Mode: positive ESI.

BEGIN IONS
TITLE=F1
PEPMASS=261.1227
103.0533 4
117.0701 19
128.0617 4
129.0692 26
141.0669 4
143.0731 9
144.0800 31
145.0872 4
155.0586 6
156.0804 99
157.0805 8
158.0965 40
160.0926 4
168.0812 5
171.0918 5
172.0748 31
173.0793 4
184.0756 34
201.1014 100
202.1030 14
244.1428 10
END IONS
Losses from the precursor: C2H4O2 to 201.1014. Candidate ion formulas, none certain: C14H17N2O3+ 0.67. If C14H17N2O3+: fragments: 201.1014 C12H13N2O+, 184.0756 C12H10NO+, 172.0748 C11H10NO+, 171.0918 C11H11N2+, 168.0812 C12H10N+, 158.0965 C11H12N+, 156.0804 C11H10N+, 144.0800 C10H10N+, 129.0692 C10H9+, 117.0701 C9H9+. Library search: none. Retention 4.4 min.

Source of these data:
Source given for the study: food metagenome
Acquired on: maXis
Material: ground meat
Strain: Empire brand, raised without antibiotics
Extract: ethanol-water (19:1)
Method: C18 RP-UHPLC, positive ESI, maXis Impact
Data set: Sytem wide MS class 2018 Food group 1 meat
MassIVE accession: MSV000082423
